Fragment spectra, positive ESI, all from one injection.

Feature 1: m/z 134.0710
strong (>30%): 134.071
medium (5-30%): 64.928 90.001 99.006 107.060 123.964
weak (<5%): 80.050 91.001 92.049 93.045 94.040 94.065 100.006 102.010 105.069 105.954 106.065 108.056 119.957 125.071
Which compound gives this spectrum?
Mass differences fit HCN to 107.060. The ion is C7H8N3+. This scan alone may not settle the call. Elutes at 9.9 min.

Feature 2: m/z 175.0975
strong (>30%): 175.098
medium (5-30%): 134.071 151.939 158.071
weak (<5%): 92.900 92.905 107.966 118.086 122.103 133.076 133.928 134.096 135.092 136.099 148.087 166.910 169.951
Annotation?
Mass differences fit NH3 to 158.071, HCN to 148.087. The ion is C9H11N4+. This scan alone may not settle the call. Elutes at 9.9 min.

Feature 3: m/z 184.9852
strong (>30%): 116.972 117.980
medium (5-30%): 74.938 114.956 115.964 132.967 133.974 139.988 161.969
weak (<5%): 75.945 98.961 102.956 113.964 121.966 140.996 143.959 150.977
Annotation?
Reads as inorganic or metal-containing ion. Confidence 0.80. Elutes at 10.0 min.

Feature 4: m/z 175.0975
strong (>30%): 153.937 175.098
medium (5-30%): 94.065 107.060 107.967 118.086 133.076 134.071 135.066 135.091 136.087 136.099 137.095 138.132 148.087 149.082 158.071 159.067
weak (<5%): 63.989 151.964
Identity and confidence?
Mass differences fit NH3 to 158.071, HCN to 148.087. Fragments: 159.067 C8H7N4+, 158.071 C9H8N3+, 148.087 C8H10N3+, 134.071 C7H8N3+. Tentative composition C9H11N4+. Confidence 0.83. Elutes at 10.0 min.

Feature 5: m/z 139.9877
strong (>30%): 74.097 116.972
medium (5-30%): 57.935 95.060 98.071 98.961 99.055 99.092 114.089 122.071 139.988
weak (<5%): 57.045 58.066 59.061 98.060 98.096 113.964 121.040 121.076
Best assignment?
No annotation. Elutes at 10.0 min.

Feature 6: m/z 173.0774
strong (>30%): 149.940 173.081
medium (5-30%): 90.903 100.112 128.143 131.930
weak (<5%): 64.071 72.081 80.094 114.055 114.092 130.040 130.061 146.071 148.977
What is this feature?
Reads as inorganic or metal-containing ion. This scan alone may not settle the call. Confidence 0.76. Elutes at 10.0 min.

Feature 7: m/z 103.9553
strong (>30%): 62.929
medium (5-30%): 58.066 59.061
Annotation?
Reads as inorganic or metal-containing ion. This scan alone may not settle the call. Confidence 0.78. Elutes at 10.0 min.

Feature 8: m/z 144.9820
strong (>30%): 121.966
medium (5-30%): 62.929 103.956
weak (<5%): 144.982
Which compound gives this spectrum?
Reads as inorganic or metal-containing ion. Confidence 0.80. Elutes at 10.1 min.

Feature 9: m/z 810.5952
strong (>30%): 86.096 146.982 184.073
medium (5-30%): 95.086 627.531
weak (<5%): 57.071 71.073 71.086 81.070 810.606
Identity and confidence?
Tentative composition C46H85NO8P+. Likely class: Glycerophospholipids. This scan alone may not settle the call. Confidence 0.87. Elutes at 10.1 min.

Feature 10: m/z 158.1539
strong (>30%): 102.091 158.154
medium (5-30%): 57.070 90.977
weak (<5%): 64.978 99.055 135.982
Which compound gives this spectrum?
Mass differences fit C4H8 to 102.091. Likely formula C9H19NO ([M+H]+, ion C9H20NO+). This scan alone may not settle the call. Confidence 0.92. Elutes at 10.1 min.
Ranked candidates for C9H19NO [M+H]+: 3-methyl-N-(2-methylpropyl)butanamide, CC(C)CNC(=O)CC(C)C (4%); N,N-dibutylformamide, CCCCN(C=O)CCCC (4%); N-(2-methylpropyl)pentanamide, CCCCC(=O)NCC(C)C (4%); something else (88%)

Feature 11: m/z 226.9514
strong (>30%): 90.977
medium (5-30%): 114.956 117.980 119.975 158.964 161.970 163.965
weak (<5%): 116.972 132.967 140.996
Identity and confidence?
Reads as inorganic or metal-containing ion. Confidence 0.80. Elutes at 10.1 min.

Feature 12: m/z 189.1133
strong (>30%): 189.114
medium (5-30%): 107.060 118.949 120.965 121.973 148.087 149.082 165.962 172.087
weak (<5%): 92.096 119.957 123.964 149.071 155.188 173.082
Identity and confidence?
Reads as inorganic or metal-containing ion. Confidence 0.80. Elutes at 10.1 min.

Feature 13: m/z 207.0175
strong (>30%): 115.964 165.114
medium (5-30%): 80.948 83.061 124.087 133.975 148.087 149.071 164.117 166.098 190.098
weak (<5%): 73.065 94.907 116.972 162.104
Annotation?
Unknown. Elutes at 10.1 min.

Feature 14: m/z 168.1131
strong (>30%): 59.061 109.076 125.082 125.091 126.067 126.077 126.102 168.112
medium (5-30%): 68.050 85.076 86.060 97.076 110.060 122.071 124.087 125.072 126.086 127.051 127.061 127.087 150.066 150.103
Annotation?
Mass differences fit H2O to 150.103, C2H2O to 126.102, C3H6 to 126.067. Main product ions: 127.087 C6H11N2O+, 126.102 C6H12N3+, 126.067 C5H8N3O+, 124.087 C6H10N3+, 109.076 C6H9N2+, 59.061 C2H7N2+. The ion is C8H14N3O+. Confidence 0.96. Elutes at 10.1 min.

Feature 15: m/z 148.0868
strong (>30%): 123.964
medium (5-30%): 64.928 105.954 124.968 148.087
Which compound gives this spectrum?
The ion is C8H10N3+. Another ion of the same compound would help confirm this. Much of the strong signal is not assigned to this ion. Elutes at 10.1 min.

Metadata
Mass spectrometer: Q Exactive
Study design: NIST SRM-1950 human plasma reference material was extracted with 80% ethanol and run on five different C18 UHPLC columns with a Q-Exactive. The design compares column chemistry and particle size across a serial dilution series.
Method: Kinetex 2.6 um C18
Run type: blank
Dataset: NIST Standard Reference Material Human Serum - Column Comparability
Keywords: GNPS, NIST, Serum, Chromatography
